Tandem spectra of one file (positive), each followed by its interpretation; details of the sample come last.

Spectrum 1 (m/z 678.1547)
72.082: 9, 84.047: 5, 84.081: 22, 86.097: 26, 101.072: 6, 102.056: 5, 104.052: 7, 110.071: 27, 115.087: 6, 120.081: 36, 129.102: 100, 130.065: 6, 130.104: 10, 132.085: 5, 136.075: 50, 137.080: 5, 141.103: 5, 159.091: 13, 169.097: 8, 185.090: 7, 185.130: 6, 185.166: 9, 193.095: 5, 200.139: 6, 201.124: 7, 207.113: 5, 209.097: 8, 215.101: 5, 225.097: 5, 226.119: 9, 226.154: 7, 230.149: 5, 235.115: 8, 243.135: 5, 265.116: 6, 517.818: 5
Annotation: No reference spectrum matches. No formula scored well. By mass alone: 130.065 C9H8N+, 115.087 C5H11N2O+, 102.056 C4H8NO2+, 86.097 C5H12N+, 84.081 C5H10N+. Often a marker: 86.097 (leucine or isoleucine immonium), 84.081 (lysine or pipecolate immonium); isomers are possible. tR 3.9 min.

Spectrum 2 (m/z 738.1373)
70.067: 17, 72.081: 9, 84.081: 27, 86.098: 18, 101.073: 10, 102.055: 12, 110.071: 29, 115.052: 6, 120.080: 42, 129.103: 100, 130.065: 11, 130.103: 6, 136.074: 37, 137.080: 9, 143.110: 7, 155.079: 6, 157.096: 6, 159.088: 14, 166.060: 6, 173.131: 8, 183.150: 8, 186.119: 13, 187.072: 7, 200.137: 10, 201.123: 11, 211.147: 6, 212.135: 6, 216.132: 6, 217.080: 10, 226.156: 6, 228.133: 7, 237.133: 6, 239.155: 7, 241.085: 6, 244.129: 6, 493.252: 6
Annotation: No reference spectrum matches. No formula scored well. By mass alone: 130.065 C9H8N+, 102.055 C4H8NO2+, 84.081 C5H10N+, 72.081 C4H10N+. Often a marker: 84.081 (lysine or pipecolate immonium); isomers are possible. tR 3.8 min.

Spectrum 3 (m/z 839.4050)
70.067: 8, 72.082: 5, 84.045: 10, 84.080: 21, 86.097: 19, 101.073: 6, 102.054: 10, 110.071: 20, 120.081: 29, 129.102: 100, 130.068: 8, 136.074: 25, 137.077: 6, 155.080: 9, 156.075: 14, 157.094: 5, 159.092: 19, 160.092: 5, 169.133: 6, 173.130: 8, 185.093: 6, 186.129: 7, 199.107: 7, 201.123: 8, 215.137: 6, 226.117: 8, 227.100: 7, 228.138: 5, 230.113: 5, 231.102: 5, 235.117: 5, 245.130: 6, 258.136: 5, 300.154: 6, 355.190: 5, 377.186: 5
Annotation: Ion formula probably C44H55N8O9+. Estimated probability 0.52. tR 3.9 min.
Peak assignments: 84.045 = C4H6NO+ | 84.080 = C5H10N+ | 86.097 = C5H12N+ | 102.054 = C4H8NO2+ | 110.071 = C5H8N3+ | 156.075 = C6H10N3O2+ | 169.133 = C9H17N2O+ | 199.107 = C9H15N2O3+ | 226.117 = C10H16N3O3+ | 228.138 = C15H18NO+ | 231.102 = C14H15O3+ | 235.117 = C10H19O6+ | 300.154 = C13H22N3O5+

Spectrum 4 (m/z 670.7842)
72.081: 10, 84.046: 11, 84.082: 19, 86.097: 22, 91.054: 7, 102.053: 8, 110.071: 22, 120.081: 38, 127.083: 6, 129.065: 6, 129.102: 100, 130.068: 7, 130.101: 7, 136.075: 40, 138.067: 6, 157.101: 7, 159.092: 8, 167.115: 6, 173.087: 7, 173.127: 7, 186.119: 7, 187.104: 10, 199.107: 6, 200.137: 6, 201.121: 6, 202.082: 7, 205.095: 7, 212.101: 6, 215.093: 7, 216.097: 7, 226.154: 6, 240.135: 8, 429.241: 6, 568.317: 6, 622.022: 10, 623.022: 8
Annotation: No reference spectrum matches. No formula scored well. By mass alone: 157.101 C12H13+, 129.065 C5H9N2O2+, 91.054 C7H7+, 84.082 C5H10N+, 72.081 C4H10N+. Often a marker: 84.082 (lysine or pipecolate immonium); isomers are possible. tR 3.8 min.

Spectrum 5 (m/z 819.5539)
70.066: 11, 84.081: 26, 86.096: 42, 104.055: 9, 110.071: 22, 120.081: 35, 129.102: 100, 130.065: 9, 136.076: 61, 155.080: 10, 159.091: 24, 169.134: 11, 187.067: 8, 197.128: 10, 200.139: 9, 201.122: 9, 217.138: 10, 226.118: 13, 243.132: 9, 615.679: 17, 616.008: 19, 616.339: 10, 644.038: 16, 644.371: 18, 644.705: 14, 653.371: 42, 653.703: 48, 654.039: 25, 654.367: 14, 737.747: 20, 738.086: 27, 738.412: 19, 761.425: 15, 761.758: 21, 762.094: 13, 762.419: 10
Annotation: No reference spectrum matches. No formula scored well. By mass alone: 130.065 C9H8N+, 86.096 C5H12N+, 84.081 C5H10N+, 70.066 C4H8N+. Often a marker: 86.096 (leucine or isoleucine immonium), 84.081 (lysine or pipecolate immonium); isomers are possible. tR 3.9 min.

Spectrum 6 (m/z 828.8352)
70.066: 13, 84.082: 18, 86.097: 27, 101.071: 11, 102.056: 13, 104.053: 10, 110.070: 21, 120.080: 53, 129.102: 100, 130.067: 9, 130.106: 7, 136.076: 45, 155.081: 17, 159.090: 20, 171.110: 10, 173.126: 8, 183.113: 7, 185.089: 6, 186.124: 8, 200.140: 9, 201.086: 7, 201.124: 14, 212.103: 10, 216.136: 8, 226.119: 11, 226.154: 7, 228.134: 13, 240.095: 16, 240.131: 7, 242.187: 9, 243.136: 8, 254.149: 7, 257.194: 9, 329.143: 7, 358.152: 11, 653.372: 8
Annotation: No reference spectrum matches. No formula scored well. By mass alone: 101.071 C4H9N2O+, 86.097 C5H12N+, 84.082 C5H10N+. Often a marker: 86.097 (leucine or isoleucine immonium), 84.082 (lysine or pipecolate immonium); isomers are possible. tR 3.9 min.

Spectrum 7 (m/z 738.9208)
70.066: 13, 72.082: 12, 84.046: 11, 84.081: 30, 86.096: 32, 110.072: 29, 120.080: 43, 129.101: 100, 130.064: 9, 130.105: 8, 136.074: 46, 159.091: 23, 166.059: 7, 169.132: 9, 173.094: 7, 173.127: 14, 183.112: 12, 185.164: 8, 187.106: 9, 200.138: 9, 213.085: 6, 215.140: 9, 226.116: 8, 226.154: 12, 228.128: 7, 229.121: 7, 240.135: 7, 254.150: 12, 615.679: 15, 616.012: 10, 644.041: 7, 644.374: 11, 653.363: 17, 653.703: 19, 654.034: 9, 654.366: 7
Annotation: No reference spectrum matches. No formula scored well. By mass alone: 86.096 C5H12N+, 84.081 C5H10N+. Often a marker: 86.096 (leucine or isoleucine immonium), 84.081 (lysine or pipecolate immonium); isomers are possible. tR 3.9 min.

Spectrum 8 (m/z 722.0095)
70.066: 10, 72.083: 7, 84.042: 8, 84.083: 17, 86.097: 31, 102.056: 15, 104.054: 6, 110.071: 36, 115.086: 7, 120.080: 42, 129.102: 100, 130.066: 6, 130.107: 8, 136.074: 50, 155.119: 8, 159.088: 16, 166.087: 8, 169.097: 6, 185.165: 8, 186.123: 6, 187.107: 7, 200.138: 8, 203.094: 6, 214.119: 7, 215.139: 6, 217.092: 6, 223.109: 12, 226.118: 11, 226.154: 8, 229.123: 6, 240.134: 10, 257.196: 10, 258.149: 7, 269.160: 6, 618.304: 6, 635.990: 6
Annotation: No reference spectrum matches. No formula scored well. By mass alone: 130.066 C9H8N+, 115.086 C5H11N2O+, 102.056 C4H8NO2+, 86.097 C5H12N+. Often a marker: 86.097 (leucine or isoleucine immonium); isomers are possible. tR 3.9 min.

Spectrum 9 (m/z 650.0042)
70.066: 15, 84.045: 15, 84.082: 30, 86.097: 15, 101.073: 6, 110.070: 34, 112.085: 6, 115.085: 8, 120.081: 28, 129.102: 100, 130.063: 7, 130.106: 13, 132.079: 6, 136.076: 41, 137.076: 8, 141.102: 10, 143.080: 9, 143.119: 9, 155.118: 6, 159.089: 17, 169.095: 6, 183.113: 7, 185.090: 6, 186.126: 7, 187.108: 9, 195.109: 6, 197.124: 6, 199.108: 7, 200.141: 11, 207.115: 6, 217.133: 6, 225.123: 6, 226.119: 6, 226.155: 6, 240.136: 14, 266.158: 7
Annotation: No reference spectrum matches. No formula scored well. By mass alone: 86.097 C5H12N+, 84.045 C4H6NO+. Often a marker: 86.097 (leucine or isoleucine immonium), 84.045 (glutamate or glutamine fragment); isomers are possible. tR 3.9 min.

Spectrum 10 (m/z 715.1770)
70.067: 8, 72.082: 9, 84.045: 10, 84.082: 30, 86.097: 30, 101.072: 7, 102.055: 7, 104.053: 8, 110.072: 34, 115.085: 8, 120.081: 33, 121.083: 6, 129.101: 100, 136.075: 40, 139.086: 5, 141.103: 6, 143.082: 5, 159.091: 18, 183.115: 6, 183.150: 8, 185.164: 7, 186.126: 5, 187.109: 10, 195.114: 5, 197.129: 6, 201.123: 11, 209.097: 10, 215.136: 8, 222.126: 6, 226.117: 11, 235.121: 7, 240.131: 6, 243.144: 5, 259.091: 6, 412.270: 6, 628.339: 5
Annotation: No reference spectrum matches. No formula scored well. By mass alone: 115.085 C5H11N2O+, 102.055 C4H8NO2+, 101.072 C4H9N2O+, 84.082 C5H10N+, 84.045 C4H6NO+. Often a marker: 84.082 (lysine or pipecolate immonium); isomers are possible. tR 3.9 min.

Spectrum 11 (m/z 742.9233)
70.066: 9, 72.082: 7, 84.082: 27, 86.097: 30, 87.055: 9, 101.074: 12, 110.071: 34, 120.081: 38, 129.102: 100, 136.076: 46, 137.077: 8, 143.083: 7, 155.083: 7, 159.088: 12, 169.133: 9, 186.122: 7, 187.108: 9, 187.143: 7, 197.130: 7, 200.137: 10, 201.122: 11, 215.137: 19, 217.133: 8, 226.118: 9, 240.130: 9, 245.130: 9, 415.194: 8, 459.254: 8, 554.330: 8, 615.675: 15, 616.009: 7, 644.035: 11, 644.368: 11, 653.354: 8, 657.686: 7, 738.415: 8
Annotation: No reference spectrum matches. No formula scored well. By mass alone: 87.055 C3H7N2O+, 86.097 C5H12N+, 84.082 C5H10N+, 72.082 C4H10N+. Often a marker: 86.097 (leucine or isoleucine immonium), 84.082 (lysine or pipecolate immonium); isomers are possible. tR 3.9 min.

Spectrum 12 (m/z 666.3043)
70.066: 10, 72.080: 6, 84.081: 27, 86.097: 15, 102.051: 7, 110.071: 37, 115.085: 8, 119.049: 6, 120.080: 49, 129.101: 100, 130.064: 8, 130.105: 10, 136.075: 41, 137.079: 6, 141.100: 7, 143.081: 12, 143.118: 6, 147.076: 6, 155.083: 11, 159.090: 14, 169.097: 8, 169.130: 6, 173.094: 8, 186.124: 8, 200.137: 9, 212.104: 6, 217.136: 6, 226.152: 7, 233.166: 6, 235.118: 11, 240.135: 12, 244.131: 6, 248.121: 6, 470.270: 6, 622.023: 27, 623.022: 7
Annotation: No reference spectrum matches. No formula scored well. By mass alone: 143.118 C7H15N2O+, 143.081 C6H11N2O2+, 130.064 C9H8N+, 115.085 C5H11N2O+, 86.097 C5H12N+, 84.081 C5H10N+, 72.080 C4H10N+, 70.066 C4H8N+. Often a marker: 86.097 (leucine or isoleucine immonium), 84.081 (lysine or pipecolate immonium); isomers are possible. tR 3.9 min.

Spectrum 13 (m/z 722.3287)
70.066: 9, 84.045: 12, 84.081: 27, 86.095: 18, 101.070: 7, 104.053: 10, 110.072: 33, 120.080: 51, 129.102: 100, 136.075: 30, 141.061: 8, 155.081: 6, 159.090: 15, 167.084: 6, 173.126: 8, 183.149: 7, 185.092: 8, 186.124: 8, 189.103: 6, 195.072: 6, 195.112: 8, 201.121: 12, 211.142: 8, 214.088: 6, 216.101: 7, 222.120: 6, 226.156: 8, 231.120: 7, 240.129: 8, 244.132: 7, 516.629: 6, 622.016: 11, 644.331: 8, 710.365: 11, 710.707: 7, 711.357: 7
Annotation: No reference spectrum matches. No formula scored well. By mass alone: 101.070 C4H9N2O+, 86.095 C5H12N+, 84.081 C5H10N+, 84.045 C4H6NO+. Often a marker: 86.095 (leucine or isoleucine immonium), 84.081 (lysine or pipecolate immonium); isomers are possible. tR 3.8 min.

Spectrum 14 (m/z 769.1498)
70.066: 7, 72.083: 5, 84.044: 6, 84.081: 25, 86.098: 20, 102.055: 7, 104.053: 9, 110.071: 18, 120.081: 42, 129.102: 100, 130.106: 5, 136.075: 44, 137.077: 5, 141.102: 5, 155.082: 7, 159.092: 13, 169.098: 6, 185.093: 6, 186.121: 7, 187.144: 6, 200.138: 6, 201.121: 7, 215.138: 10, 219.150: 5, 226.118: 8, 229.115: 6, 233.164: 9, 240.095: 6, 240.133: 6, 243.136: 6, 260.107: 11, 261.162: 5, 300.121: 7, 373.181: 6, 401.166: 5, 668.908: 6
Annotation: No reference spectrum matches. No formula scored well. By mass alone: 141.102 C7H13N2O+, 102.055 C4H8NO2+, 84.081 C5H10N+, 84.044 C4H6NO+. Often a marker: 84.081 (lysine or pipecolate immonium); isomers are possible. tR 3.9 min.

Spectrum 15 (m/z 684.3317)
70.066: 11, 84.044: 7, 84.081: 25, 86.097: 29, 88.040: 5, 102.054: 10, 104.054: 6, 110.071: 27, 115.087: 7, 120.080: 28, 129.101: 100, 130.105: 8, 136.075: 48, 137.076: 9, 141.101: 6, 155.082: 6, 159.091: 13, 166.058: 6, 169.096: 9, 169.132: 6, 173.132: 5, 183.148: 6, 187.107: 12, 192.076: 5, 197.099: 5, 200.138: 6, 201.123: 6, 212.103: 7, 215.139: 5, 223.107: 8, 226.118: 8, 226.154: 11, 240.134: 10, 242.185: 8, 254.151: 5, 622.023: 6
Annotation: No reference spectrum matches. No formula scored well. By mass alone: 115.087 C5H11N2O+, 102.054 C4H8NO2+, 88.040 C3H6NO2+, 86.097 C5H12N+, 84.081 C5H10N+, 84.044 C4H6NO+. Often a marker: 86.097 (leucine or isoleucine immonium), 84.081 (lysine or pipecolate immonium); isomers are possible. tR 3.9 min.

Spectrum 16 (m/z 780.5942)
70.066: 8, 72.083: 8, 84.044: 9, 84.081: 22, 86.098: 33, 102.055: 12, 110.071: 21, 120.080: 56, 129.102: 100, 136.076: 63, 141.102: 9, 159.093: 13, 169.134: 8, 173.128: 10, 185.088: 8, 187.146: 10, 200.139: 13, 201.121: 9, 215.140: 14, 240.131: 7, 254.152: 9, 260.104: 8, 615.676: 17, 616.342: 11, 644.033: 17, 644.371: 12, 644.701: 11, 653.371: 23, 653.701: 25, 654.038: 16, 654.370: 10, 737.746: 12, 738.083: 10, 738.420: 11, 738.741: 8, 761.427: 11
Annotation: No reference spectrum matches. No formula scored well. By mass alone: 169.134 C9H17N2O+, 141.102 C7H13N2O+, 102.055 C4H8NO2+, 84.081 C5H10N+, 84.044 C4H6NO+, 70.066 C4H8N+. Often a marker: 84.081 (lysine or pipecolate immonium); isomers are possible. tR 3.9 min.

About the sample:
Species: Homo sapiens
Instrument: impact
Clinical group: inflammatory bowel disease
Material: intestinal biopsy
Repository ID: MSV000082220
